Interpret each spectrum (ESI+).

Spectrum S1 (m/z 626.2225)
81.0342	7	C5H5O+
85.0290	6	C4H5O2+
91.0547	9	C7H7+
93.0703	6	C7H9+
97.0288	12	C5H5O2+
103.0546	5	C8H7+
105.0703	11	C8H9+
106.0291	15	C6H4NO+
109.0287	5	C6H5O2+
121.0651	7	C8H9O+
122.0363	7
124.0394	28	C6H6NO2+
127.0390	7	C6H7O3+
133.0646	8	C9H9O+
137.0596	100	C8H9O2+
145.0646	5	C10H9O+
147.0440	6	C9H7O2+
149.0596	13	C9H9O2+
156.1019	10	C8H14NO2+
161.0597	23	C10H9O2+
162.0673	5
167.0702	7	C9H11O3+
175.0752	30	C11H11O2+
177.0544	9	C10H9O3+
187.0751	13	C12H11O2+
191.0854	8	C15H11+
219.0802	14	C16H11O+
247.0751	8	C17H11O2+
250.0708	5	C12H12NO5+
251.1065	26	C17H15O2+
268.0814	19	C12H14NO6+
279.1013	26	C18H15O3+
291.1261	8
311.1273	93	C19H19O4+
323.1275	11	C20H19O4+
578.2012	27	C31H32NO10+ loss of CH4O2
Assignment: C32H36NO12+; most likely C32H35NO12 as [M+H]+. No structure assigned. Energy setting: 27.5.

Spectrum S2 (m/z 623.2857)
391.1920	1
403.1925	2	C27H23N4+
404.2039	1
405.2117	2
407.2233	1
415.1963	1
417.1664	1
417.2157	2	C23H31NO6+•
419.2270	4
429.2158	1	C24H31NO6+•
430.1694	1	C29H22N2O2+•
431.1809	3	C34H23+
432.1864	1
433.2008	5	C27H29O5+
443.1782	2
444.1888	2
445.1996	5	C26H27N3O4+•
446.2104	3
447.2195	4
448.2295	1
458.2085	6	C27H28N3O4+
459.2172	5
460.2273	3	C32H30NO2+
463.2119	2
473.2378	1
475.2063	1	C34H25N3+•
477.2289	1	C30H29N4O2+
518.2297	4	C29H32N3O6+
521.2144	1
533.2548	8	C33H33N4O3+ loss of C3H6O3
535.2764	1
545.2546	3	C34H33N4O3+ loss of C2H6O3
546.2598	1
563.2653	5	C34H35N4O4+ loss of C2H4O2
605.2757	10	C36H37N4O5+ loss of H2O
623.2856	100	C36H39N4O6+ precursor
Assignment: Best ion formula, uncertain: C36H39N4O6+. Energy setting: 27.5.

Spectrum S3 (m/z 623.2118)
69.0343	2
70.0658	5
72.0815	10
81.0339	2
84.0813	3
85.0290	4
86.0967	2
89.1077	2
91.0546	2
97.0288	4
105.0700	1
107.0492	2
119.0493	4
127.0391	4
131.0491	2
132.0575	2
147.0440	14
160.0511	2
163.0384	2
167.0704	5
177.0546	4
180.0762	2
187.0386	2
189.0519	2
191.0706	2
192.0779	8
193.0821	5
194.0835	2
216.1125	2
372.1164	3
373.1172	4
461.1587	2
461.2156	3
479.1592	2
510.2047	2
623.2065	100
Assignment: Neutral losses: C6H10O5 to 461.1587. Low-mass fragments fit 127.0391 C6H7O3+, 107.0492 C7H7O+, 105.0700 C8H9+, 97.0288 C5H5O2+, 91.0546 C7H7+, 89.1077 C4H13N2+, 86.0967 C5H12N+, 85.0290 C4H5O2+, 84.0813 C5H10N+, 81.0339 C5H5O+. Possible markers: 91.0546 (benzyl or tropylium), 84.0813 (lysine or pipecolate immonium). Energy setting: 27.5.

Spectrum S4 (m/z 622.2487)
67.0550	7	C5H7+
69.0342	6	C4H5O+
81.0340	6	C5H5O+
81.0705	4
85.0290	14	C4H5O2+
85.0654	4	C5H9O+
87.0084	4
95.0495	4
97.0288	5	C5H5O2+
109.0288	7	C6H5O2+
121.0649	7	C8H9O+
123.0442	92	C7H7O2+
127.0391	9	C6H7O3+
137.0599	4
145.0499	3
147.0442	8	C9H7O2+
149.0598	15	C9H9O2+
150.0676	8
151.0753	7	C9H11O2+
159.0288	4
163.0753	21	C10H11O2+
165.0545	4
167.0703	14	C9H11O3+
168.0732	4
175.0751	6	C11H11O2+
221.1171	100	C13H17O3+
235.1321	4	C14H19O3+
247.1327	4	C15H19O3+
285.1116	16	C17H17O4+
357.1693	91	C21H25O5+
381.1694	29	C23H25O5+
423.1792	8	C25H27O6+
Assignment: Best ion formula, uncertain: C30H40NO13+. Energy setting: 27.5.

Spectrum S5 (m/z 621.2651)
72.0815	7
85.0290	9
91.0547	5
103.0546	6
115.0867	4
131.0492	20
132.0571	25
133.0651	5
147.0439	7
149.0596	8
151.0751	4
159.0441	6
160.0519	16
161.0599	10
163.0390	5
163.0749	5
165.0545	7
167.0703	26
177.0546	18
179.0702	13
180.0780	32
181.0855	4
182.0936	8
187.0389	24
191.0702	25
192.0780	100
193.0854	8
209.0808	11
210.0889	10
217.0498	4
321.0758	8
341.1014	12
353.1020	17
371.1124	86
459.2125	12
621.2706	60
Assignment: Neutral losses: C6H10O5 to 459.2125. Low-mass fragments fit 103.0546 C8H7+, 85.0290 C4H5O2+. Ranked ion formulas (unconfirmed): C30H41N2O12+ (score 0.49, explains 100%). Energy setting: 27.5.

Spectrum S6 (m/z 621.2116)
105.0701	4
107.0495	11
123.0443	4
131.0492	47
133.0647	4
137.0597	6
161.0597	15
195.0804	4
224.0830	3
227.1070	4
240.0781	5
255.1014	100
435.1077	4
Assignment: Ranked ion formulas (unconfirmed): C37H33O9+ (score 0.57, explains 97%). If right, neutral C37H32O9, [M+H]+. If C37H33O9+: fragment formulas: 435.1077 C24H19O8+, 255.1014 C16H15O3+, 227.1070 C15H15O2+, 161.0597 C10H9O2+, 137.0597 C8H9O2+, 131.0492 C9H7O+, 123.0443 C7H7O2+, 107.0495 C7H7O+. Energy setting: 27.5.

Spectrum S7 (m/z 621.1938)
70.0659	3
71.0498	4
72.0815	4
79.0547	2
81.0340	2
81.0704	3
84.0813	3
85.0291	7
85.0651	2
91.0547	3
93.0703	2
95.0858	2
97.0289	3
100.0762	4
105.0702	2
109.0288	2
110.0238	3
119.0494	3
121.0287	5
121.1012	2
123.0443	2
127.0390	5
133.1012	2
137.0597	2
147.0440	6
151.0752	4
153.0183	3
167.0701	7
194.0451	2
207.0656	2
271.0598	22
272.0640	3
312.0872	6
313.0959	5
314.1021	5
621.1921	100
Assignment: Low-mass fragments fit 133.1012 C10H13+, 127.0390 C6H7O3+, 123.0443 C7H7O2+, 121.1012 C9H13+, 110.0238 C5H4NO2+, 109.0288 C6H5O2+, 105.0702 C8H9+, 100.0762 C5H10NO+, 97.0289 C5H5O2+, 95.0858 C7H11+, 93.0703 C7H9+, 91.0547 C7H7+, 85.0651 C5H9O+, 85.0291 C4H5O2+, 84.0813 C5H10N+, 81.0704 C6H9+, 81.0340 C5H5O+, 79.0547 C6H7+, 71.0498 C4H7O+. Energy setting: 27.5.

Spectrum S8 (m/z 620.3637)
55.0187	17	C3H3O+
55.0551	11	C4H7+
67.0550	44	C5H7+
69.0342	39	C4H5O+
69.0706	9	C5H9+
71.0498	12	C4H7O+
73.0291	9	C3H5O2+
79.0549	27	C6H7+
81.0341	38	C5H5O+
81.0705	47	C6H9+
85.0290	19	C4H5O2+
91.0547	18	C7H7+
93.0703	32	C7H9+
95.0860	37	C7H11+
97.0289	35	C5H5O2+
99.0445	67	C5H7O2+
105.0703	12	C8H9+
107.0859	19	C8H11+
109.0287	38	C6H5O2+
109.1015	21	C8H13+
111.0443	11	C6H7O2+
119.0855	10	C9H11+
121.1011	19	C9H13+
123.1168	12	C9H15+
127.0390	100	C6H7O3+
131.0855	10	C10H11+
133.1014	9	C10H13+
135.1167	12	C10H15+
145.0497	17	C6H9O4+
145.1013	8	C11H13+
147.1169	10	C11H15+
149.1324	8	C11H17+
261.2213	23	C18H29O+
277.2164	10	C18H29O2+
405.2632	12
423.2740	67	C24H39O6+
Assignment: [M+NH4]+ of C30H50O12; a weak lead is CCC=CCC=CCC=CCCCCCCCC(=O)OCC1OC(CO)(OC2OC(CO)C(O)C(O)C2O)C(O)C1O or something close to it. Energy setting: 27.5.
Candidates for C30H50O12 [M+NH4]+, with the chance of each: CCC=CCC=CCC=CCCCCCCCC(=O)OCC1OC(CO)(OC2OC(CO)C(O)C(O)C2O)C(O)C1O: 0.08 | CCC=CCC=CCC=CCCCCCCCC(=O)OCC1OC(OC2(CO)OC(CO)C(O)C2O)C(O)C(O)C1O: 0.07 | CCC=CCC=CCC=CCCCCCCCC(=O)OCC1(OC2OC(CO)C(O)C(O)C2O)OC(CO)C(O)C1O: 0.07 | none of these: 0.78

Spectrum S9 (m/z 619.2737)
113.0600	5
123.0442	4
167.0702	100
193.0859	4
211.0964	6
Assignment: Ranked ion formulas (unconfirmed): C32H43O12+ (score 0.64, explains 94%). If right, neutral C32H42O12, [M+H]+. If C32H43O12+: peaks explained: 211.0964 C11H15O4+, 167.0702 C9H11O3+, 113.0600 C6H9O2+. Energy setting: 27.5.

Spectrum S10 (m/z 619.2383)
69.0343	4
85.0290	7	C4H5O2+
324.0625	32	C18H12O6+•
339.0860	100	C19H15O6+
357.0965	35	C19H17O7+
439.1753	5	C25H27O7+
457.1856	23	C25H29O8+
501.1389	4
519.1497	18	C25H27O12+
619.2377	3	C31H39O13+ precursor
Assignment: Best ion formula, uncertain: C31H39O13+. Energy setting: 27.5.

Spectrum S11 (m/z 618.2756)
167.0703	100	C9H11O3+
193.0860	6	C11H13O3+
211.0964	24	C11H15O4+
Assignment: Best ion formula, uncertain: C28H44NO14+. Energy setting: 27.5.

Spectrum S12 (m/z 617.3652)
55.0549	1	C4H7+
56.9655	1
57.0343	1	C3H5O+
67.0550	3	C5H7+
69.0705	2	C5H9+
79.0550	3	C6H7+
81.0705	6	C6H9+
83.0862	1	C6H11+
91.0547	4	C7H7+
93.0703	4	C7H9+
95.0498	1	C6H7O+
95.0860	3	C7H11+
105.0702	4	C8H9+
107.0858	2	C8H11+
109.0649	1	C7H9O+
109.1015	1	C8H13+
119.0858	3	C9H11+
121.1012	3	C9H13+
123.1171	1	C9H15+
131.0854	2	C10H11+
133.1014	2	C10H13+
145.1012	1	C11H13+
147.1170	3	C11H15+
151.0749	1	C9H11O2+
157.1011	1	C12H13+
181.1224	1	C11H17O2+
221.1540	2	C14H21O2+
251.1259	1	C12H20NaO4+
307.1502	2
318.1825	1	C19H26O4+•
333.2033	8	C18H30NaO4+
389.2302	4	C21H34NaO5+
531.2922	1	C28H44NaO8+ loss of C5H10O
554.2680	1
599.3482	2
617.3640	100	C33H54NaO9+ precursor
Assignment: C33H54NaO9+; most likely C33H54O9 as [M+Na]+. No structure assigned. Energy setting: 27.5.

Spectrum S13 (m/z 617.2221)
85.0280	4
189.0181	4
207.0287	6	C10H7O5+
211.0235	4	C9H7O6+
299.0549	9	C16H11O6+
305.0437	3
311.0547	16	C17H11O6+
323.0547	27	C18H11O6+
325.0346	19	C17H9O7+
325.0700	3
327.0496	83	C17H11O7+
339.0858	36	C19H15O6+
341.0651	11	C18H13O7+
343.0447	4	C17H11O8+
353.1014	8	C20H17O6+
369.1252	4
379.1177	10	C22H19O6+
381.0945	4
399.1069	32	C21H19O8+
455.1686	5	C25H27O8+
561.1599	100	C27H29O13+ loss of C4H8
617.2256	33	C31H37O13+ precursor
Assignment: Best ion formula, uncertain: C31H37O13+. Energy setting: 27.5.

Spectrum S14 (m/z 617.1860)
67.0550	4
69.0343	8	C4H5O+
81.0341	9	C5H5O+
81.0705	3
85.0290	12	C4H5O2+
97.0288	6	C5H5O2+
109.0287	6	C6H5O2+
121.0286	4	C7H5O2+
127.0391	7	C6H7O3+
239.0701	3
267.0651	39	C16H11O4+
297.0756	100	C17H13O5+
309.0754	4	C18H13O5+
311.0545	4
321.0763	3
325.0701	4	C18H13O6+
333.1118	4	C21H17O4+
351.1226	65	C21H19O5+
365.1020	7	C21H17O6+
369.1332	82	C21H21O6+
379.1175	7	C22H19O6+
419.1489	20	C25H23O6+
581.2025	18
599.2048	7
Assignment: Best ion formula, uncertain: C30H33O14+. Energy setting: 27.5.

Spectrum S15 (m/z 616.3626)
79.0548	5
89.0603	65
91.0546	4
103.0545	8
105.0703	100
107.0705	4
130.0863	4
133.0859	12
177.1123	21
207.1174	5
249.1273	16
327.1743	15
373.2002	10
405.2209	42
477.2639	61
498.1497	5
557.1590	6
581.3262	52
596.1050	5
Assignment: Neutral losses: H2O + NH3 to 581.3262. Low-mass fragments fit 133.0859 C6H13O3+, 105.0703 C8H9+, 103.0545 C8H7+, 89.0603 C4H9O2+. Possible markers: 89.0603 (polyethylene glycol unit). Energy setting: 27.5.

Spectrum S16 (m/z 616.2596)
69.0343	3
70.0658	5
71.0500	5	C4H7O+
72.0815	8
75.0446	3
84.0814	7
85.0290	13	C4H5O2+
91.0547	15	C7H7+
93.0340	10	C6H5O+
93.0703	6	C7H9+
95.0497	5	C6H7O+
97.0288	5	C5H5O2+
97.0653	4
103.0546	8	C8H7+
105.0703	10	C8H9+
106.0417	23	C7H6O+•
121.0649	30	C8H9O+
125.0599	8	C7H9O2+
127.0393	5	C6H7O3+
131.0493	4
133.0649	11	C9H9O+
134.0363	4
137.0595	5	C8H9O2+
147.0441	9	C9H7O2+
149.0597	47	C9H9O2+
153.0909	12	C9H13O2+
161.0597	23	C10H9O2+
163.0751	5	C10H11O2+
167.0704	10	C9H11O3+
177.0547	23	C10H9O3+
181.0858	21	C10H13O3+
191.0702	21	C11H11O3+
193.0859	26	C11H13O3+
209.0807	100	C11H13O4+
260.1491	4	C12H22NO5+
616.2573	7	C28H42NO14+ precursor
Assignment: [M+NH4]+ of C28H38O14; a weak lead is COc1cc(C=CCO)cc(OC)c1OC(CO)C(O)c1cc(OC)c(OC2OC(CO)C(O)C(O)C2O)c(OC)c1 or something close to it. Energy setting: 27.5.

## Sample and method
Organism listed for the study: Ormosia hosiei
MS platform: Q Exactive
Dataset: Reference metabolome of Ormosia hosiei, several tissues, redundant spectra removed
